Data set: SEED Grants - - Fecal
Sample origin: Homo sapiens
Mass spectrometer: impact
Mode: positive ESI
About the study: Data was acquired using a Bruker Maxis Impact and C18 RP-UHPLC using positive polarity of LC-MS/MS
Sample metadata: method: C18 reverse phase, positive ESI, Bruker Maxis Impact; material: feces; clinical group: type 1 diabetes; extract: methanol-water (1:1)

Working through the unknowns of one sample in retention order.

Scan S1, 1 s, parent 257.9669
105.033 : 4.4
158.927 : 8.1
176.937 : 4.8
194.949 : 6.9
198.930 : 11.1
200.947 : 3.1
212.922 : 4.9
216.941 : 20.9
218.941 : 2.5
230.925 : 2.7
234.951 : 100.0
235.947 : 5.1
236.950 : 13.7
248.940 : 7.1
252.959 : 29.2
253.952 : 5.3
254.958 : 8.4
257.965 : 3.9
Reads as inorganic or metal-containing ion. Confidence 0.80.

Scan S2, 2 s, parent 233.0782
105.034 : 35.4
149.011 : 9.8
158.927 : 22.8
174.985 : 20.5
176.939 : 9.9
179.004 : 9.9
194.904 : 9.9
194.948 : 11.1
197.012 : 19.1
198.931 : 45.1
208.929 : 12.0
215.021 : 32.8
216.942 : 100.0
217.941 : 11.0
Reads as inorganic or metal-containing ion. A better scan would help confirm this. Confidence 0.78.

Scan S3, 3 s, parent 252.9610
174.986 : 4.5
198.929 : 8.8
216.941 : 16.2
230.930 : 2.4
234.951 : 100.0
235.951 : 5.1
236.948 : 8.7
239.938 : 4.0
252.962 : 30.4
Reads as inorganic or metal-containing ion. Confidence 0.80.

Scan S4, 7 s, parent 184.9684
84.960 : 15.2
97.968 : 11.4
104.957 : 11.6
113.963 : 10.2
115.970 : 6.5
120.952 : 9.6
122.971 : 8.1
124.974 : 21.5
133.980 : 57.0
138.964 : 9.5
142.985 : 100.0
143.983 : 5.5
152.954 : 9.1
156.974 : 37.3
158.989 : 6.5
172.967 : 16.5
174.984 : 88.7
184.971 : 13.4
Reads as inorganic or metal-containing ion. Confidence 0.80.

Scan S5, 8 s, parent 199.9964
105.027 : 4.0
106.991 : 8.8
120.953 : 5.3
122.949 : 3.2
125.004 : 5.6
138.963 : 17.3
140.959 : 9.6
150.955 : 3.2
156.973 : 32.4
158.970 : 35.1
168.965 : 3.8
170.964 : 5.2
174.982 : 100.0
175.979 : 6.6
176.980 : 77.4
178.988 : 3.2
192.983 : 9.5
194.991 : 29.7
Reads as inorganic or metal-containing ion. Confidence 0.80.

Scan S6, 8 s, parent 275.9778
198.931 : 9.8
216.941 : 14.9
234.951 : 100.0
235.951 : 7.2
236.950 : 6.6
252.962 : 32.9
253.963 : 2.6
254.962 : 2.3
Reads as inorganic or metal-containing ion. Confidence 0.80.

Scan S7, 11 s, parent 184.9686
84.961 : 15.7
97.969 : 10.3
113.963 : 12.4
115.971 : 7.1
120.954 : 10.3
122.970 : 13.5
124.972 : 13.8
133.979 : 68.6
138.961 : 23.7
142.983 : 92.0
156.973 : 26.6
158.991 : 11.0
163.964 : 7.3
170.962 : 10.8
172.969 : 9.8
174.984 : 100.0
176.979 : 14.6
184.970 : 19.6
Reads as inorganic or metal-containing ion. Confidence 0.80.

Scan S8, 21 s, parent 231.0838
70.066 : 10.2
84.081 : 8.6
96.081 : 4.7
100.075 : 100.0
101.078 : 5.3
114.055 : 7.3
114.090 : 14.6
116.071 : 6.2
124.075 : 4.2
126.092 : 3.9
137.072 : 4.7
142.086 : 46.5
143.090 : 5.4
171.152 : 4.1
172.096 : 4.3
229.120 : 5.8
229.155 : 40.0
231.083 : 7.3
Small ions: 84.081 C5H10N+, 70.066 C4H8N+.

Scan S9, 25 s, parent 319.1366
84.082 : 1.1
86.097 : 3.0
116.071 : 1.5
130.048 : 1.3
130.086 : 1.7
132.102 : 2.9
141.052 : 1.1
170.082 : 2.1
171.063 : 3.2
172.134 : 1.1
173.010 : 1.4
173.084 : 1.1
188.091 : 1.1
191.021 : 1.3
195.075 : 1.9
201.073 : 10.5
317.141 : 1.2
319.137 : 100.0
Small ions: 116.071 C5H10NO2+, 86.097 C5H12N+, 84.082 C5H10N+. Possible markers: 86.097 (leucine or isoleucine immonium).

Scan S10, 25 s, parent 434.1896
127.086 : 14.5 "C6H11N2O+"
159.059 : 7.2 "C6H11N2OS+"
169.097 : 38.9 "C8H13N2O2+"
183.113 : 4.4 "C9H15N2O2+"
201.069 : 28.5
235.058 : 5.6
240.171 : 6.6 "C12H22N3O2+ (loss of C5H10N2O2S2)"
257.197 : 8.9 "C12H25N4O2+ (loss of C5H7NO2S2)"
266.100 : 3.9 "C9H20N3O2S2+ (loss of C8H12N2O2)"
272.143 : 9.7 "C12H22N3O2S+ (loss of C5H10N2O2S)"
289.169 : 8.0
306.130 : 7.7
323.157 : 15.7
374.168 : 6.0 "C15H28N5O2S2+ (loss of C2H4O2)"
392.178 : 16.9 "C15H30N5O3S2+ (loss of C2H2O)"
416.178 : 10.7 "C17H30N5O3S2+ (loss of H2O)"
417.165 : 4.3 "C17H29N4O4S2+ (loss of NH3)"
434.190 : 100.0 "precursor"
C17H32N5O4S2+; most likely C17H31N5O4S2 as [M+H]+. No structure assigned. Confidence 0.84.

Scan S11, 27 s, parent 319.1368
84.079 : 0.6
86.097 : 0.8
116.069 : 0.6
120.080 : 1.1
130.086 : 1.0
141.055 : 0.8 "C7H9O3+ (loss of C5H15NaO5)"
147.033 : 0.7
171.063 : 2.5 "C6H12NaO4+ (loss of C6H12O4)"
173.014 : 1.4
178.065 : 0.7
191.024 : 1.5
201.073 : 11.0 "C7H14NaO5+ (loss of C5H10O3)"
202.076 : 1.1
207.018 : 0.6
301.127 : 0.9 "C12H22NaO7+ (loss of H2O)"
317.118 : 0.8
317.147 : 0.7
319.137 : 100.0 "precursor"
C12H24NaO8+; most likely C12H24O8 as [M+Na]+. No structure assigned. This ion alone may not settle the call. Confidence 0.76.

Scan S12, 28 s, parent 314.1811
85.028 : 36.1 "C4H5O2+"
87.044 : 12.2 "C4H7O2+"
97.028 : 26.4 "C5H5O2+"
101.059 : 54.9 "C5H9O2+"
103.038 : 10.8 "C4H7O3+"
105.034 : 13.6 "C7H5O+"
109.028 : 10.6 "C6H5O2+"
113.059 : 26.6 "C6H9O2+"
119.069 : 11.6 "C5H11O3+ (loss of C7H17NO5)"
120.081 : 11.2
127.038 : 24.5 "C6H7O3+ (loss of C6H21NO5)"
139.075 : 10.7 "C8H11O2+ (loss of C4H17NO6)"
143.070 : 100.0 "C7H11O3+ (loss of C5H17NO5)"
149.060 : 25.2 "C9H9O2+ (loss of C3H19NO6)"
155.070 : 12.4 "C8H11O3+ (loss of C4H17NO5)"
161.081 : 12.9 "C7H13O4+ (loss of C5H15NO4)"
167.071 : 11.6 "C9H11O3+ (loss of C3H17NO5)"
185.081 : 29.8 "C9H13O4+ (loss of C3H15NO4)"
C12H28NO8+; most likely C12H24O8 as [M+NH4]+. No structure assigned. Confidence 0.78.

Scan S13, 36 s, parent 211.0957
89.059 : 11.9 "C4H9O2+ (loss of C7H6O2)"
95.049 : 11.1 "C6H7O+ (loss of C5H8O3)"
105.033 : 100.0 "C7H5O+ (loss of C4H10O3)"
108.078 : 6.1
120.071 : 5.5
121.070 : 6.6
122.061 : 6.0
133.080 : 10.9
145.047 : 7.8
146.061 : 7.0
147.090 : 5.9
149.059 : 56.2 "C9H9O2+ (loss of C2H6O2)"
149.106 : 8.5
162.057 : 8.4
163.057 : 10.5
164.108 : 9.3
193.132 : 9.8
209.129 : 9.4
Tentative composition C11H15O4+. Confidence 0.55.
Structure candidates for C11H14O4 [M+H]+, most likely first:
  2-(2-Hydroxyethoxy)ethyl benzoate, O=C(OCCOCCO)c1ccccc1 (0.32)
  something else (0.68)

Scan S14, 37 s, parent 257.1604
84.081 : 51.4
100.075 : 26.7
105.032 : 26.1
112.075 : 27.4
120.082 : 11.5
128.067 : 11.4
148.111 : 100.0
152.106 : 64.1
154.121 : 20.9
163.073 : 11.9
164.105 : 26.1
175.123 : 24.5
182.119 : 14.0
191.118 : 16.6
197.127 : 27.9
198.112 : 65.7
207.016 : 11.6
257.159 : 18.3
Small ions: 84.081 C5H10N+. Possible markers: 84.081 (lysine or pipecolate immonium). Ranked ion formulas (unconfirmed): C11H21N4O3+ (score 0.19, explains 93%).

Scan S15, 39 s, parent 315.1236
84.080 : 6.6
85.027 : 10.9 "C4H5O2+"
97.028 : 13.1 "C5H5O2+"
105.034 : 33.2 "C7H5O+"
110.070 : 5.6
113.060 : 13.0 "C6H9O2+"
114.067 : 8.7
116.069 : 6.7
127.039 : 6.5 "C6H7O3+ (loss of C12H12O2)"
128.107 : 9.9
143.070 : 14.7 "C7H11O3+ (loss of C11H8O2)"
149.059 : 100.0 "C9H9O2+ (loss of C9H10O3)"
150.061 : 9.2
155.070 : 5.7 "C8H11O3+ (loss of C10H8O2)"
157.085 : 30.7 "C8H13O3+ (loss of C10H6O2)"
180.113 : 6.8
185.080 : 6.9 "C9H13O4+ (loss of C9H6O)"
243.146 : 6.2
[M+H]+ of C18H18O5; best candidate, uncertain: Diethylene glycol dibenzoate, O=C(OCCOCCOC(=O)c1ccccc1)c1ccccc1. Confidence 0.50.
Structure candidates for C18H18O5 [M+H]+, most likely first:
  Diethylene glycol dibenzoate, O=C(OCCOCCOC(=O)c1ccccc1)c1ccccc1 (0.50)
  something else (0.50)

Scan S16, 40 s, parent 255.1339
84.081 : 18.4 "C5H10N+ (loss of C7H9NO4)"
94.065 : 6.3 "C6H8N+ (loss of C6H11NO4)"
105.032 : 7.9
120.080 : 11.3 "C8H10N+ (loss of C4H9NO4)"
132.080 : 7.5 "C9H10N+ (loss of C3H9NO4)"
133.089 : 10.9
146.096 : 10.7 "C10H12N+ (loss of C2H7NO4)"
148.112 : 100.0 "C10H14N+ (loss of C2H5NO4)"
149.115 : 11.3
158.095 : 12.9 "C11H12N+ (loss of CH7NO4)"
163.124 : 6.4 "C10H15N2+ (loss of C2H4O4)"
164.107 : 15.5 "C10H14NO+ (loss of C2H5NO3)"
175.124 : 24.5 "C11H15N2+ (loss of CH4O4)"
176.107 : 6.6 "C11H14NO+ (loss of CH5NO3)"
182.118 : 6.3 "C10H16NO2+ (loss of C2H3NO2)"
191.117 : 10.7 "C11H15N2O+ (loss of CH2O2 + H2O)"
205.038 : 5.7
234.952 : 8.8
C12H19N2O4+; most likely C12H18N2O4 as [M+H]+. No structure assigned. Confidence 0.87.
Structure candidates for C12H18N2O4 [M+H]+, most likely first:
  pyrraline, NC(CCCCn1c(C=O)ccc1CO)C(=O)O (0.30)
  something else (0.70)

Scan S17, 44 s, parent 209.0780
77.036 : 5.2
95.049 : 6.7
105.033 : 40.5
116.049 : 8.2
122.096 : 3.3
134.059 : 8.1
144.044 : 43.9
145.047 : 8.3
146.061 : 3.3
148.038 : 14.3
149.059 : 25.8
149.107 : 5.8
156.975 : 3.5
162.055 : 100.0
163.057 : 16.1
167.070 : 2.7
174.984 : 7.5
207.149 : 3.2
Unknown.

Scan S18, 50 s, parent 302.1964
81.070 : 10.5 "C6H9+"
84.082 : 11.4 "C5H10N+"
102.091 : 100.0 "C5H12NO+"
123.117 : 40.3 "C9H15+ (loss of C6H13NO5)"
128.106 : 16.7 "C7H14NO+ (loss of C8H14O4)"
137.059 : 7.5 "C8H9O2+ (loss of C7H19NO3)"
141.022 : 6.4
159.033 : 7.4
169.046 : 6.8
171.035 : 11.1
177.044 : 6.4
185.010 : 12.6
189.043 : 21.1
203.023 : 15.4
207.051 : 19.5
221.034 : 17.4
241.103 : 6.1
302.197 : 31.4 "precursor"
Tentative composition C15H28NO5+. Confidence 0.56.
Structure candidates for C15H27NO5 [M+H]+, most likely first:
  CC1(C)CC(OC(=O)CCC(=O)O)CC(C)(C)N1CCO (0.15)
  CCON1C(C)(C)CC(OC(=O)CCC(=O)O)CC1(C)C (0.08)
  something else (0.77)

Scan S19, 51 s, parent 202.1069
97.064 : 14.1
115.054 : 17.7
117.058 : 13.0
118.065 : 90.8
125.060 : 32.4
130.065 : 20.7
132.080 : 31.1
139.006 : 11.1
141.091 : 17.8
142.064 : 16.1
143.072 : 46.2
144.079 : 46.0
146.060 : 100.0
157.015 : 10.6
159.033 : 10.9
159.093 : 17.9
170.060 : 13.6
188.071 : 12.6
Ranked ion formulas (unconfirmed): C9H16NO4+ (score 0.70, explains 75%). Assuming C9H16NO4+: assigned ions: 143.072 C7H11O3+, 141.091 C8H13O2+, 130.065 C9H8N+, 125.060 C7H9O2+, 118.065 C8H8N+, 97.064 C6H9O+.

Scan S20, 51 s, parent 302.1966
81.070 : 9.5 "C6H9+"
84.081 : 14.6 "C5H10N+"
86.097 : 6.4 "C5H12N+"
102.091 : 100.0 "C5H12NO+"
103.094 : 6.9
123.117 : 45.7 "C9H15+ (loss of C6H13NO5)"
128.107 : 14.0 "C7H14NO+ (loss of C8H14O4)"
159.035 : 6.8
171.033 : 9.9
177.042 : 6.7
185.012 : 9.2
187.028 : 7.5
189.041 : 11.5
203.024 : 14.2
205.038 : 11.0
207.052 : 14.2
221.036 : 8.3
302.195 : 15.4 "precursor"
C15H28NO5+; most likely C15H27NO5 as [M+H]+. No structure assigned. Confidence 0.76.
Structure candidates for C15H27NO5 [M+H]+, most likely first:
  CC1(C)CC(OC(=O)CCC(=O)O)CC(C)(C)N1CCO (0.15)
  CCON1C(C)(C)CC(OC(=O)CCC(=O)O)CC1(C)C (0.10)
  something else (0.75)

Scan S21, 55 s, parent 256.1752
84.081 : 26.3
89.060 : 100.0 "C4H9O2+ (loss of C6H17NO4)"
105.033 : 54.1 "C7H5O+ (loss of C3H21NO5)"
133.086 : 44.9 "C6H13O3+ (loss of C4H13NO3)"
134.097 : 69.4
135.097 : 15.3
143.038 : 15.3
161.050 : 16.8
163.076 : 18.2
177.111 : 17.9 "C8H17O4+ (loss of C2H9NO2)"
179.058 : 14.9
187.028 : 24.9
192.100 : 14.6
205.039 : 41.7
207.052 : 17.5
217.074 : 15.6
234.953 : 22.5
239.144 : 15.8
Tentative composition C10H26NO6+. A better scan would help confirm this. Confidence 0.70.

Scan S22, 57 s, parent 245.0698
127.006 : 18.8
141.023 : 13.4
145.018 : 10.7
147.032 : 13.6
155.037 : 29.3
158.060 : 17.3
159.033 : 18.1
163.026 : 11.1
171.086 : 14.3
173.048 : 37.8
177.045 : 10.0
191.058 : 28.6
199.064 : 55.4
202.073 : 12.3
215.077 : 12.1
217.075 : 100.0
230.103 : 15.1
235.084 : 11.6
Reads as metal adduct ion. A better scan would help confirm this. Confidence 0.83.

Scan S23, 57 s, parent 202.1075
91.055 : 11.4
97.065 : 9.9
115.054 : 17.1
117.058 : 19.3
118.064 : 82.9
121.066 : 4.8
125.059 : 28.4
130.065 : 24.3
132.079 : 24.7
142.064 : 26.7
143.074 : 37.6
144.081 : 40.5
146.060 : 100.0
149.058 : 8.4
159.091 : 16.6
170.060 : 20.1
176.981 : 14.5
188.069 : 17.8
Unassigned.

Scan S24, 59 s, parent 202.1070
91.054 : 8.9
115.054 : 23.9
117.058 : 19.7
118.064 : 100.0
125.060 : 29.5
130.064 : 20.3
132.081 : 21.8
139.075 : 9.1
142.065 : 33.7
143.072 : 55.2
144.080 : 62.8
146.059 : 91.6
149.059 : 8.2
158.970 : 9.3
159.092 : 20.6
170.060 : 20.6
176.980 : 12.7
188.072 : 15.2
Ranked ion formulas (unconfirmed): C9H16NO4+ (score 0.87, explains 82%). Assuming C9H16NO4+: fragments: 149.059 C9H9O2+, 143.072 C7H11O3+, 139.075 C8H11O2+, 130.064 C9H8N+, 125.060 C7H9O2+, 118.064 C8H8N+, 91.054 C7H7+.

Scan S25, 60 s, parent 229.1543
70.066 : 12.4 "C4H8N+ (loss of C7H13NO3)"
86.096 : 23.2 "C5H12N+ (loss of C6H9NO3)"
95.048 : 8.1 "C6H7O+ (loss of C5H14N2O2)"
95.086 : 4.7 "C7H11+ (loss of C4H10N2O3)"
105.033 : 34.4 "C7H5O+ (loss of C4H16N2O2)"
114.093 : 4.7 "C6H12NO+ (loss of C5H9NO2)"
116.071 : 28.5 "C5H10NO2+ (loss of C6H11NO)"
118.046 : 8.2
130.123 : 8.4 "C7H16NO+ (loss of C4H5NO2)"
138.091 : 30.1 "C8H12NO+ (loss of C3H9NO2)"
148.112 : 9.4 "C10H14N+ (loss of CH7NO3)"
149.059 : 30.6
150.060 : 5.3
161.047 : 5.9
166.122 : 49.7 "C10H16NO+ (loss of CH5NO2)"
167.126 : 5.9
184.132 : 100.0 "C10H18NO2+ (loss of CH3NO)"
185.140 : 10.8
C11H21N2O3+; most likely C11H20N2O3 as [M+H]+. No structure assigned. Confidence 0.80.
